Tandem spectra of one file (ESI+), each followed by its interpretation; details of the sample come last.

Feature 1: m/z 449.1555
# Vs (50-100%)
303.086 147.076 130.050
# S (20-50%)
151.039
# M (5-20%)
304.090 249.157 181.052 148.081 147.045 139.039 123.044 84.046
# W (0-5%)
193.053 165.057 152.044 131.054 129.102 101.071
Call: Ion C21H25N2O9+, likely [M+H]+ of C21H24N2O9; structure open. Observed at 1.7 min.
Chance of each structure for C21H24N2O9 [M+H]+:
NC(=O)CCC(NCc1c(O)cc(O)c2c1OC(c1ccc(O)c(O)c1)C(O)C2)C(=O)O (in silico): 0.15
something else: 0.85
Assigned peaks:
303.086 C16H15O6+
151.039 C8H7O3+
147.076 C5H11N2O3+
147.045 C9H7O2+
139.039 C7H7O3+
130.050 C5H8NO3+
129.102 C6H13N2O+
123.044 C7H7O2+

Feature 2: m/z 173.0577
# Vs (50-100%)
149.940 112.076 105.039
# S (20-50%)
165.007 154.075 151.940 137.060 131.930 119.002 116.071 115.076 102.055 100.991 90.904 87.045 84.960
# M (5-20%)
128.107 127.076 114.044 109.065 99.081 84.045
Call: Small ions: 109.065 C7H9O+, 102.055 C4H8NO2+, 87.045 C4H7O2+, 84.045 C4H6NO+. Often a marker: 84.045 (glutamate or glutamine fragment); isomers are possible. Formula: undetermined. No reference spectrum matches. Observed at 0.8 min.

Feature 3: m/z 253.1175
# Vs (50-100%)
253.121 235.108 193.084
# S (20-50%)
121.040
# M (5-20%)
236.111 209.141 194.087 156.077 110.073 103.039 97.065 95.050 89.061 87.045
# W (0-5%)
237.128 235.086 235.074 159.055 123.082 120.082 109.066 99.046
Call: Neutral losses: H2O to 235.108. Small ions: 103.039 C4H7O3+, 97.065 C6H9O+, 95.050 C6H7O+, 87.045 C4H7O2+. Formula: undetermined. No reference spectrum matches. Observed at 1.6 min.

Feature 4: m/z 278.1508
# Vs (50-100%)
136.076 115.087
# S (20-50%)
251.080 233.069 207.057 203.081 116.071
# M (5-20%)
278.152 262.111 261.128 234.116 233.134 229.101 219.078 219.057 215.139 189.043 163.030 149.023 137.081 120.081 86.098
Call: Tentative composition C14H20N3O3+. Likely class: Carboxylic acids and derivatives. Observed at 0.7 min.
Chance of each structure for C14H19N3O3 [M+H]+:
NC(=O)C1CCCN1C(=O)C(N)Cc1ccc(O)cc1 (in silico): 0.11
something else: 0.89
Assigned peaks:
278.152 precursor
203.081 C11H11N2O2+ (C3H9NO lost)
149.023 C8H5O3+
136.076 C8H10NO+
120.081 C8H10N+
116.071 C5H10NO2+
115.087 C5H11N2O+

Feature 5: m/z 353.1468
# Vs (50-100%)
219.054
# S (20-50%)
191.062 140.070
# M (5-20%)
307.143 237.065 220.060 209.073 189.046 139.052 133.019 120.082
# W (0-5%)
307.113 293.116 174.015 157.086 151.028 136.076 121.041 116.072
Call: Likely Phenylalanine, NC(Cc1ccccc1)C(=O)O (C9H11NO2, [2M+Na]+). Another ion of the same compound would help confirm this. Observed at 0.8 min.
Assigned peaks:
307.143 C17H20N2NaO2+ (CH2O2 lost)
293.116 C17H18NaO3+ (CH4N2O lost)
219.054 C12H8N2NaO+
157.086 C8H13O3+
140.070 C7H10NO2+

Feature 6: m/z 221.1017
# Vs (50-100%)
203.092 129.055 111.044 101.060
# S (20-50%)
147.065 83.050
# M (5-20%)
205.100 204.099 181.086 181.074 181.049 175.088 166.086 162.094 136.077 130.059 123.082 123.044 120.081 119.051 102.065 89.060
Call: Neutral losses: H2O to 203.092. Candidate ion formulas, none certain: C9H17O6+ 0.93. The first would be C9H16O6 as [M+H]+. If C9H17O6+: assigned ions: 203.092 C9H15O5+, 147.065 C6H11O4+, 129.055 C6H9O3+, 123.044 C7H7O2+, 111.044 C6H7O2+, 101.060 C5H9O2+, 89.060 C4H9O2+, 83.050 C5H7O+. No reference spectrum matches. Observed at 1.5 min.

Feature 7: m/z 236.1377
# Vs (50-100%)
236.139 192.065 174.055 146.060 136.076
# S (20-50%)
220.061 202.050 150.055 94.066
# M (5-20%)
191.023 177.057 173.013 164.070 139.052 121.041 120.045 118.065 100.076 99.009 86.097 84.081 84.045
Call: Small ions: 136.076 C8H10NO+, 118.065 C8H8N+, 100.076 C5H10NO+, 94.066 C6H8N+, 86.097 C5H12N+, 84.081 C5H10N+, 84.045 C4H6NO+. Often a marker: 136.076 (tyrosine immonium); isomers are possible. Formula: undetermined. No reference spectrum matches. Observed at 0.5 min.

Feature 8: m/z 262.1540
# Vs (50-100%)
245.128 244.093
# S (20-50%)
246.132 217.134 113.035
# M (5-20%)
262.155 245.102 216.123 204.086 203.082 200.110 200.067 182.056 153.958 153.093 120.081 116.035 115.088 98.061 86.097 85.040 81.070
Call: Neutral losses: NH3 to 245.128, CH3NO to 217.134, C3H9N to 203.082. Small ions: 120.081 C8H10N+, 113.035 C4H5N2O2+, 98.061 C5H8NO+, 86.097 C5H12N+, 85.040 C3H5N2O+, 81.070 C6H9+. Often a marker: 120.081 (phenylalanine immonium); isomers are possible. Formula: undetermined. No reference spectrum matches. Observed at 0.6 min.

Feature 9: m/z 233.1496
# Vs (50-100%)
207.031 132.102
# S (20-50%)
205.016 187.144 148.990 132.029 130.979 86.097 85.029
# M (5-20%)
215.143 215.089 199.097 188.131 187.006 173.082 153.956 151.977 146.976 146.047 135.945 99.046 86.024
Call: Ion C10H21N2O4+, likely [M+H]+ of C10H20N2O4; structure open. Observed at 0.8 min.

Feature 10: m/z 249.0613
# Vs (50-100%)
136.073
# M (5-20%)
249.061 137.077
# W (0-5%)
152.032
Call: Candidate ion formulas, none certain: C9H13O8+ 0.35. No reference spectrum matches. Observed at 1.3 min.

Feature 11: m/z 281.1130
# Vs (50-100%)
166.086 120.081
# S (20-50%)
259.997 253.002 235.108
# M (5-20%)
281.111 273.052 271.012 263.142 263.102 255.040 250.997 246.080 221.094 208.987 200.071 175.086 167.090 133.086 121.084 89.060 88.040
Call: Tentatively Asp-Phe, NC(CC(=O)O)C(=O)NC(Cc1ccccc1)C(=O)O or a related isomer (C13H16N2O5, [M+H]+). Likely class: Carboxylic acids and derivatives. Observed at 1.4 min.
Chance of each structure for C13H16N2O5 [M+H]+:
Asp-Phe, NC(CC(=O)O)C(=O)NC(Cc1ccccc1)C(=O)O: 0.58
H-phe-asp-oh, NC(Cc1ccccc1)C(=O)NC(CC(=O)O)C(=O)O: 0.09
beta-aspartyl-phenylalanine, NC(CC(=O)NC(Cc1ccccc1)C(=O)O)C(=O)O: 0.08
something else: 0.25
Assigned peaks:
281.111 precursor
263.102 C13H15N2O4+ (H2O lost)
235.108 C12H15N2O3+ (CH2O2 lost)
200.071 C12H10NO2+ (CH7NO3 lost)
175.086 C10H11N2O+
166.086 C9H12NO2+
133.086 C6H13O3+
120.081 C8H10N+
89.060 C4H9O2+
88.040 C3H6NO2+

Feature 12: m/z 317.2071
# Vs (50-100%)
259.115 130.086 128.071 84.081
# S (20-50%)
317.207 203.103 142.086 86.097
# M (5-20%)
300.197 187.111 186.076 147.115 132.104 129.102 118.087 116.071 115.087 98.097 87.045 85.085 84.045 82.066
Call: Tentative composition C15H29N2O5+. Another ion of the same compound would help confirm this. Observed at 1.6 min.
Assigned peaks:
317.207 precursor
203.103 C8H15N2O4+
186.076 C8H12NO4+
142.086 C7H12NO2+
130.086 C6H12NO2+
129.102 C6H13N2O+
128.071 C6H10NO2+
118.087 C5H12NO2+
116.071 C5H10NO2+
115.087 C5H11N2O+
98.097 C6H12N+
87.045 C4H7O2+
86.097 C5H12N+
84.081 C5H10N+
84.045 C4H6NO+
82.066 C5H8N+

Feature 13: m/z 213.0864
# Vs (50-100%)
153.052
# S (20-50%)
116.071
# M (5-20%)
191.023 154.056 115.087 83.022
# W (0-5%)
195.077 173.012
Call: Small ions: 116.071 C5H10NO2+, 115.087 C5H11N2O+. Formula: undetermined. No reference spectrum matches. Observed at 0.6 min.

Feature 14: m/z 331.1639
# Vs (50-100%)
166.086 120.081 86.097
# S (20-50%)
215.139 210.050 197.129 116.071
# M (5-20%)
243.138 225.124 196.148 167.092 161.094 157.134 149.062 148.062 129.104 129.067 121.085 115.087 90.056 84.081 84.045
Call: Tentative composition C18H23N2O4+. Likely class: Carboxylic acids and derivatives. Observed at 0.6 min.
Assigned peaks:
243.138 C16H19O2+ (C2H4N2O2 lost)
225.124 C11H17N2O3+
215.139 C10H19N2O3+
197.129 C10H17N2O2+
166.086 C9H12NO2+
157.134 C8H17N2O+
120.081 C8H10N+
116.071 C5H10NO2+
115.087 C5H11N2O+
90.056 C3H8NO2+
86.097 C5H12N+
84.081 C5H10N+
84.045 C4H6NO+

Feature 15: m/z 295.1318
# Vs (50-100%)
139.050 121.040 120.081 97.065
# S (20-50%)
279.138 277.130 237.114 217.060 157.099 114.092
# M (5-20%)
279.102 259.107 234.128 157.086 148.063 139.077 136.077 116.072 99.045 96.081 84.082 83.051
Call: Small ions: 157.086 C8H13O3+, 120.081 C8H10N+, 114.092 C6H12NO+, 99.045 C5H7O2+, 97.065 C6H9O+, 96.081 C6H10N+. Often a marker: 120.081 (phenylalanine immonium); isomers are possible. Formula: undetermined. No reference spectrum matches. Observed at 0.7 min.

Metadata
Listed for the study as a whole: Homo sapiens, environmental samples
Mass spectrometer: Orbitrap (Q-Exactive)
Preparation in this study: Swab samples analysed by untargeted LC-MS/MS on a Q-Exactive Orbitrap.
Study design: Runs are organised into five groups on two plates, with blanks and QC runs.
This injection: material: swab
